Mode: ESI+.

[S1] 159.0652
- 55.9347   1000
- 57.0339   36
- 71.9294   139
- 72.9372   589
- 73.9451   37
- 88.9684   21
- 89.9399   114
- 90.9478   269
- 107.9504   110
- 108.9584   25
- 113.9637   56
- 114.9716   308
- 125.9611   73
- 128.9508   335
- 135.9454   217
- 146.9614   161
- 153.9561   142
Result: Likely inorganic or metal-containing ion. (p = 0.80).

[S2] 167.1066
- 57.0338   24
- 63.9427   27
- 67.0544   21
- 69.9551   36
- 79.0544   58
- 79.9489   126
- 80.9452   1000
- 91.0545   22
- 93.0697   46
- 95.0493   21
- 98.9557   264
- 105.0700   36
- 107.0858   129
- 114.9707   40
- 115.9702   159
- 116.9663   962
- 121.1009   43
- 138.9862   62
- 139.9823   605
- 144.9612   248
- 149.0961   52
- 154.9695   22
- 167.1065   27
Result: Best ion formula, uncertain: C10H15O2+. Some main peaks are unassigned, so the spectrum may be mixed.

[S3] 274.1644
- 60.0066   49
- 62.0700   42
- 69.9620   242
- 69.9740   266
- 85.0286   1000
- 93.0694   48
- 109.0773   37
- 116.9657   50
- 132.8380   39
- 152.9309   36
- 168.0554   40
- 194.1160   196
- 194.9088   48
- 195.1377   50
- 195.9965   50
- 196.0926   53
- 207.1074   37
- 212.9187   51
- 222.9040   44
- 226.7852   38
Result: Best ion formula, uncertain: C13H24NO5+. (p = 0.55).
Peak formulas, by exact mass: 195.1377: C12H19O2+ (CH5NO3 lost) | 93.0694: C7H9+ | 85.0286: C4H5O2+

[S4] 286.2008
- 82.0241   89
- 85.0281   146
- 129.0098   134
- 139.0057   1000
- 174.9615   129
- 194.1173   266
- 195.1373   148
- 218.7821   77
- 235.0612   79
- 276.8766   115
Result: Neutral losses: C3H9NO2 to 195.1373. Fragments with one fitting formula: 85.0281 C4H5O2+.

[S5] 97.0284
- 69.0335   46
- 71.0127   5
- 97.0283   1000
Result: Likely formula C5H4O2 ([M+H]+, ion C5H5O2+). (p = 0.86).
Peak formulas, by exact mass: 97.0283: C5H5O2+ precursor | 71.0127: C3H3O2+ (C2H2 lost) | 69.0335: C4H5O+ (CO lost)
Chance of each structure for C5H4O2 [M+H]+: 0.27 4-Pyrone, O=c1ccocc1 | 0.05 2,5-dioxabicyclo[4.1.0]hepta-1(6),3-diene, C1=COC2=C(C2)O1 | 0.68 not listed

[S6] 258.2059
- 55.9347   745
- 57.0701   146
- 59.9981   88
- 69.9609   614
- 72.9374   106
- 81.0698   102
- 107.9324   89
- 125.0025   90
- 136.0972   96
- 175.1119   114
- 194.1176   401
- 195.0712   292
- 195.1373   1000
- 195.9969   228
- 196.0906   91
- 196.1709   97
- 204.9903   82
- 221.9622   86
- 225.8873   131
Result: Best ion formula, uncertain: C14H28NO3+. Some main peaks are unassigned, so the spectrum may be mixed.

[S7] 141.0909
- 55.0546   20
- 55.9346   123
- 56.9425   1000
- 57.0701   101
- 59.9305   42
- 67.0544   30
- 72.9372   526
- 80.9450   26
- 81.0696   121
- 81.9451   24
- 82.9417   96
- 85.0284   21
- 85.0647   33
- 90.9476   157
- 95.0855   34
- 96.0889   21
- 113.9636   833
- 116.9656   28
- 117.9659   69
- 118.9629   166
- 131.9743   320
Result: Likely formula C8H12O2 ([M+H]+, ion C8H13O2+). Some main peaks are unassigned, so the spectrum may be mixed.

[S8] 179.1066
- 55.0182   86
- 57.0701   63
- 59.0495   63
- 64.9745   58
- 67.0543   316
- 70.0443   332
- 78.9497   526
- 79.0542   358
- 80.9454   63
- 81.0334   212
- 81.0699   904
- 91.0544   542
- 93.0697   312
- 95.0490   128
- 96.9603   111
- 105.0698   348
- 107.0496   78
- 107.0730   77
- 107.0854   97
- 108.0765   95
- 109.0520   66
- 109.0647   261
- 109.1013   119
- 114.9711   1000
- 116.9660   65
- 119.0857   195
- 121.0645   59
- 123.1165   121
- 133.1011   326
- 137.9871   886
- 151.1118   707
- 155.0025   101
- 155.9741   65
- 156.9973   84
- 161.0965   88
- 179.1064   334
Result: Likely formula C11H14O2 ([M+H]+, ion C11H15O2+). (p = 0.76).
Peak formulas, by exact mass: 179.1064: C11H15O2+ precursor | 161.0965: C11H13O+ (H2O lost) | 151.1118: C10H15O+ (CO lost) | 133.1011: C10H13+ (CH2O2 lost) | 123.1165: C9H15+ (C2O2 lost) | 121.0645: C8H9O+ (C3H6O lost) | 119.0857: C9H11+ (C2H4O2 lost) | 109.1013: C8H13+ (C3H2O2 lost) | 109.0647: C7H9O+ (C4H6O lost) | 107.0854: C8H11+ (C3H4O2 lost) | 107.0496: C7H7O+ (C4H8O lost) | 105.0698: C8H9+ (C3H6O2 lost) | 95.0490: C6H7O+ (C5H8O lost) | 93.0697: C7H9+ (C4H6O2 lost) | 91.0544: C7H7+ (C4H8O2 lost) | 81.0699: C6H9+ (C5H6O2 lost) | 81.0334: C5H5O+ (C6H10O lost) | 79.0542: C6H7+ | 67.0543: C5H7+ | 59.0495: C3H7O+ | 57.0701: C4H9+ | 55.0182: C3H3O+

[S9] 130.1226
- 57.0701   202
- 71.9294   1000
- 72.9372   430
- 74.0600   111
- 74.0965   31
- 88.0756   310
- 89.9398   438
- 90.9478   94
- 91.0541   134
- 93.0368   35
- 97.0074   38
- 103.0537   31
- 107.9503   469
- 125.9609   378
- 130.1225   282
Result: Best ion formula, uncertain: C7H16NO+. The call may need more than this one scan. Some main peaks are unassigned, so the spectrum may be mixed.

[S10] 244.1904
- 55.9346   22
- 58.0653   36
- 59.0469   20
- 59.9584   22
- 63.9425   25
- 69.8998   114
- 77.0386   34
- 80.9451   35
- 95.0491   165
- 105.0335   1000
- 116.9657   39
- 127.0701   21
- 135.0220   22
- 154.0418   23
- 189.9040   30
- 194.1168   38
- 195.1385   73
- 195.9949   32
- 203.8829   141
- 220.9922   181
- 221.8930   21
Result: [M+NH4]+ of C13H22O3; best candidate, uncertain: Methyl dihydrojasmonate, CCCCCC1C(=O)CCC1CC(=O)OC. (p = 0.50).
Peak formulas, by exact mass: 195.1385: C12H19O2+ (CH7NO lost) | 105.0335: C7H5O+ | 95.0491: C6H7O+
Chance of each structure for C13H22O3 [M+NH4]+: 0.50 Methyl dihydrojasmonate, CCCCCC1C(=O)CCC1CC(=O)OC | 0.50 not listed

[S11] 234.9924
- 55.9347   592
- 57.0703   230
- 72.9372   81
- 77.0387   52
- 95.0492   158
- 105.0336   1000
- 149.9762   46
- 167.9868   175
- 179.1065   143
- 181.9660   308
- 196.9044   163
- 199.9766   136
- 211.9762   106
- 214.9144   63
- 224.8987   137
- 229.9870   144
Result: Fragments with one fitting formula: 95.0492 C6H7O+, 77.0387 C6H5+.

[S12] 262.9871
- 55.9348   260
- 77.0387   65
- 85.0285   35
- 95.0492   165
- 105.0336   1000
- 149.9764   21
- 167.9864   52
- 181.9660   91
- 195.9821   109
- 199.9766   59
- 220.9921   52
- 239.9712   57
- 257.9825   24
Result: Likely inorganic or metal-containing ion. (p = 0.80).

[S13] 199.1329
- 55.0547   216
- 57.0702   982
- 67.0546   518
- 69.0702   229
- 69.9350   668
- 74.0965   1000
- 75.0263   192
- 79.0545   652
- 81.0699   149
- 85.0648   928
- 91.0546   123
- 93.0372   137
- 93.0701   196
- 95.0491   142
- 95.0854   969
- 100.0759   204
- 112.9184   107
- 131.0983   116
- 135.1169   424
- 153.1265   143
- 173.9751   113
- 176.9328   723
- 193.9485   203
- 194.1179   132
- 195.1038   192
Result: Ion formula C11H19O3+; adduct and structure open. (p = 0.96).
Peak formulas, by exact mass: 153.1265: C10H17O+ (CH2O2 lost) | 135.1169: C10H15+ (CH2O2 + H2O lost) | 95.0854: C7H11+ | 95.0491: C6H7O+ | 93.0701: C7H9+ | 91.0546: C7H7+ | 85.0648: C5H9O+ | 81.0699: C6H9+ | 79.0545: C6H7+ | 69.0702: C5H9+ | 67.0546: C5H7+ | 57.0702: C4H9+ | 55.0547: C4H7+

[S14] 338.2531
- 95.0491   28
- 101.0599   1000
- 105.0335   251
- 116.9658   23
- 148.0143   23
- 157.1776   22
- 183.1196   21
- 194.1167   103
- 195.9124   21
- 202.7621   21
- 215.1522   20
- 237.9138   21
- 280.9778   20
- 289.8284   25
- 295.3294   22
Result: Fragments with one fitting formula: 101.0599 C5H9O2+. Formula candidates: C16H36NO6+ 0.47.

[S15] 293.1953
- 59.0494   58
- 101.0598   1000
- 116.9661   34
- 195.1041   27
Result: Likely formula C14H28O6 ([M+H]+, ion C14H29O6+). (p = 0.82).
Peak formulas, by exact mass: 101.0598: C5H9O2+ | 59.0494: C3H7O+
